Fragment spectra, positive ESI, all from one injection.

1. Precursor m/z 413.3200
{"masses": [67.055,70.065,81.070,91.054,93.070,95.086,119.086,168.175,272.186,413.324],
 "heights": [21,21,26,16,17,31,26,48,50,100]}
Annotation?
Fragments with one fitting formula: 168.175 C11H22N+, 119.086 C9H11+, 95.086 C7H11+. Retention 341 s.

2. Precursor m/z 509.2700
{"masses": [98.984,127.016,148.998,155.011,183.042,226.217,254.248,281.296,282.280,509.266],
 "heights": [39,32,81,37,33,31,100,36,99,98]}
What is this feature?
No annotation. Retention 359 s.

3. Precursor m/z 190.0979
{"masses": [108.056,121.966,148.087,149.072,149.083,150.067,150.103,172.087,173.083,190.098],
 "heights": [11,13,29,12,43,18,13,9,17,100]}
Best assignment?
Losses from the precursor: H2O to 172.087, C2H2O to 148.087. Best ion formula, uncertain: C10H12N3O+. Another ion of the same compound would help confirm this. Retention 365 s.

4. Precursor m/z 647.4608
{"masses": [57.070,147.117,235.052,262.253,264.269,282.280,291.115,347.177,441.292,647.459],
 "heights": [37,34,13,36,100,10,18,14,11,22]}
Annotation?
Composition C42H64O3P+; not identified further. This scan alone may not settle the call. Retention 370 s.

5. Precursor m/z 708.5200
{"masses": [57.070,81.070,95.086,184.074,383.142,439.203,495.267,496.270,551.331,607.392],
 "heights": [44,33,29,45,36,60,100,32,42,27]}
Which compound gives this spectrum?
Fragments with one fitting formula: 95.086 C7H11+, 81.070 C6H9+, 57.070 C4H9+. Retention 371 s.

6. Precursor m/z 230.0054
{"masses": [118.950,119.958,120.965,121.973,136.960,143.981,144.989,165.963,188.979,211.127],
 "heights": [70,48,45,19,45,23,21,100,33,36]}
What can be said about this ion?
Reads as inorganic or metal-containing ion. Retention 371 s.

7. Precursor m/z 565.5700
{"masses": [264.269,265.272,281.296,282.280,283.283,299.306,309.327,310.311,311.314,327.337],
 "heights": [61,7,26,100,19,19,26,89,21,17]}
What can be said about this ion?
Main product ions: 310.311 C20H40NO+, 282.280 C18H36NO+, 264.269 C18H34N+. [M+H]+ of C36H72N2O2; probably N-[2-(hexadecanoylamino)ethyl]octadecanamide, CCCCCCCCCCCCCCCCCC(=O)NCCNC(=O)CCCCCCCCCCCCCCC or a near isomer. Retention 412 s.
Structure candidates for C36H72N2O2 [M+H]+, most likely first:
- N-[2-(hexadecanoylamino)ethyl]octadecanamide, CCCCCCCCCCCCCCCCCC(=O)NCCNC(=O)CCCCCCCCCCCCCCC (72%)
- other (28%)

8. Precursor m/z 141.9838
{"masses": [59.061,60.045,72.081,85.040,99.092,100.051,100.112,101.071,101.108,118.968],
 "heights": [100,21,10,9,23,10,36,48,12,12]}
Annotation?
Unknown. Retention 414 s.

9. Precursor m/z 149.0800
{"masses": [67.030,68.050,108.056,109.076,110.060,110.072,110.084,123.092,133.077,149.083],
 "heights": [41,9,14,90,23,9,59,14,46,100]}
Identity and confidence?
Fragments with one fitting formula: 110.072 C5H8N3+, 68.050 C4H6N+, 67.030 C3H3N2+. Retention 423 s.

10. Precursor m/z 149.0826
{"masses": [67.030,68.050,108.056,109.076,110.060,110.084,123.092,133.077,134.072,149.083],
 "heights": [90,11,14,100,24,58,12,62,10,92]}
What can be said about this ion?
Fragments with one fitting formula: 110.060 C6H8NO+, 108.056 C5H6N3+, 67.030 C3H3N2+. Retention 436 s.

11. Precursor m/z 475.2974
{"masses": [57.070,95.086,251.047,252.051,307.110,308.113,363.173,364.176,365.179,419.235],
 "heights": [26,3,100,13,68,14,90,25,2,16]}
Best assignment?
Losses from the precursor: C4H8 to 419.235. Fragments: 363.173 C20H28O4P+, 251.047 C12H12O4P+. C28H44O4P+; most likely C28H43O4P as [M+H]+. No structure assigned. Class: Organic phosphoric acids and derivatives. Retention 441 s.
Structure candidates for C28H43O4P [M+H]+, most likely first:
- bis(2,4-ditert-butylphenyl) hydrogen phosphate, CC(C)(C)c1ccc(OP(=O)(O)Oc2ccc(C(C)(C)C)cc2C(C)(C)C)c(C(C)(C)C)c1 (30%)
- bis(2,6-ditert-butylphenyl) hydrogen phosphate, CC(C)(C)c1cccc(C(C)(C)C)c1OP(=O)(O)Oc1c(C(C)(C)C)cccc1C(C)(C)C (7%)
- CC(C)(C)CC(C)(C)c1ccc(OP(=O)(O)Oc2ccc(C(C)(C)CC(C)(C)C)cc2)cc1 (4%)
- bis(3,5-ditert-butylphenyl) hydrogen phosphate, CC(C)(C)c1cc(OP(=O)(O)Oc2cc(C(C)(C)C)cc(C(C)(C)C)c2)cc(C(C)(C)C)c1 (3%)
- other (56%)

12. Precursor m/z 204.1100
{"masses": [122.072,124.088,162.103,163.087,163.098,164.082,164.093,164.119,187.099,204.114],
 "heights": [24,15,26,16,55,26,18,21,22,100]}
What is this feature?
Fragments with one fitting formula: 164.119 C9H14N3+, 122.072 C6H8N3+. Retention 451 s.

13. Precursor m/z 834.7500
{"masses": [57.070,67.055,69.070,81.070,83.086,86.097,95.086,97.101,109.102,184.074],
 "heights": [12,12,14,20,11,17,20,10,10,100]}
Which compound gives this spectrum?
Fragments with one fitting formula: 95.086 C7H11+, 86.097 C5H12N+, 81.070 C6H9+. Retention 454 s.

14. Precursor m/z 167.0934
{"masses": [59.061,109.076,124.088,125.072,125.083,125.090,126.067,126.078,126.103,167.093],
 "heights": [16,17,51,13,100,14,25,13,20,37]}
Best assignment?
Losses from the precursor: C2H2O to 125.083, HNCO to 124.088. Peaks explained: 126.067 C5H8N3O+, 125.083 C5H9N4+, 124.088 C6H10N3+. C7H11N4O+; most likely C7H10N4O as [M+H]+. No structure assigned. Retention 456 s.
Structure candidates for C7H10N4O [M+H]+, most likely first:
- N-(2-amino-6-methylpyrimidin-4-yl)acetamide, CC(=O)Nc1cc(C)nc(N)n1 (6%)
- CC(=O)Nc1nnc(C)c(C)n1 (in silico) (5%)
- other (89%)

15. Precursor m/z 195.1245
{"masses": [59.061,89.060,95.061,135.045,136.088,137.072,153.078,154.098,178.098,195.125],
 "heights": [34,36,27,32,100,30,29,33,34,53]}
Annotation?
Losses from the precursor: NH3 to 178.098, C3H6 to 153.078. Fragments with one fitting formula: 154.098 C7H12N3O+, 89.060 C4H9O2+, 59.061 C2H7N2+. Retention 456 s.

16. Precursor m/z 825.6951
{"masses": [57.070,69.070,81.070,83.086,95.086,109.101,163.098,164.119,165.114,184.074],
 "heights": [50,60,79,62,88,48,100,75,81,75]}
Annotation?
Fragments with one fitting formula: 165.114 C8H13N4+, 163.098 C8H11N4+, 95.086 C7H11+. Retention 459 s.

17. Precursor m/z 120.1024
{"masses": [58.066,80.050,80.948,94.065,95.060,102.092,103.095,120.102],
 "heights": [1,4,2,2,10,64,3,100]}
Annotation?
Losses from the precursor: H2O to 102.092. Best ion formula, uncertain: C5H14NO2+. This spectrum alone may not be enough to confirm it. Retention 461 s.
Structure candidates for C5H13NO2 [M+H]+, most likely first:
- 1-hydroxy-2-(trimethylazaniumyl)ethanolate, C[N+](C)(C)CC([O-])O (34%)
- other (66%)

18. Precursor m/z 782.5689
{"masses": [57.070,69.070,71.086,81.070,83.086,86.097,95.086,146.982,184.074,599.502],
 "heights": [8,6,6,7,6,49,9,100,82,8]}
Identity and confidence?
Fragments: 599.502 C37H68NaO4+, 146.982 C2H5NaO4P+, 95.086 C7H11+, 86.097 C5H12N+. C42H82NNaO8P+; most likely C42H82NO8P as [M+Na]+. No structure assigned. Class: Glycerophospholipids. Retention 462 s.

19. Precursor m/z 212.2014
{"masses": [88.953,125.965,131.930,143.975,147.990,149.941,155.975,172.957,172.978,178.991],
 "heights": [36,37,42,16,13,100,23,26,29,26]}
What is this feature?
Best ion formula, uncertain: C13H26NO+. This spectrum alone may not be enough to confirm it. Some main peaks are unassigned, so the spectrum may be mixed. Retention 463 s.

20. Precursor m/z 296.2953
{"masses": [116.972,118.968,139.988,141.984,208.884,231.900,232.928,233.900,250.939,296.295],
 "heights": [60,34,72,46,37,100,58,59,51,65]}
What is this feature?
Best ion formula, uncertain: C19H38NO+. This spectrum alone may not be enough to confirm it. Some main peaks are unassigned, so the spectrum may be mixed. Retention 464 s.

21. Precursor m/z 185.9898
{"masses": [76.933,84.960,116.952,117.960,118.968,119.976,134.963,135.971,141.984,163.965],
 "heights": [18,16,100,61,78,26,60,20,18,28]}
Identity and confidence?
Reads as inorganic or metal-containing ion. Retention 466 s.

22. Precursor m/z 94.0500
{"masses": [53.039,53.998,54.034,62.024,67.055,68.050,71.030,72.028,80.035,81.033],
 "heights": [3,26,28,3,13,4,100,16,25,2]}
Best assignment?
Best ion formula, uncertain: C2H8NO3+. Another ion of the same compound would help confirm this. Retention 473 s.

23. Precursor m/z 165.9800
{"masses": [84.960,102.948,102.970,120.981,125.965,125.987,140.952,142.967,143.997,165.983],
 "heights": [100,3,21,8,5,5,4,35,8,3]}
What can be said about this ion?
Reads as inorganic or metal-containing ion. Retention 478 s.

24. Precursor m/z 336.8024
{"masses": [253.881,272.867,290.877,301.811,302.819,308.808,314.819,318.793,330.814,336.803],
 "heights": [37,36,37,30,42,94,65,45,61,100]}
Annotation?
Reads as inorganic or metal-containing ion. Retention 484 s.

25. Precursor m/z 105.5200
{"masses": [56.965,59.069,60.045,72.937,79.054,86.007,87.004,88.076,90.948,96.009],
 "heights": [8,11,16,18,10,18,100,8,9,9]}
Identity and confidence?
Unknown. Retention 489 s.

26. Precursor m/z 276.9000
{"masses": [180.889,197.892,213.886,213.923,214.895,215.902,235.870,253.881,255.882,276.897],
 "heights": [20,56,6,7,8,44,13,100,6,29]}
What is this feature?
Reads as inorganic or metal-containing ion. Retention 491 s.

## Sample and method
Organism or sample type: Mus musculus
Acquired on: Q Exactive
Study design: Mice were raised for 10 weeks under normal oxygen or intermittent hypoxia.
Material: aorta
Study: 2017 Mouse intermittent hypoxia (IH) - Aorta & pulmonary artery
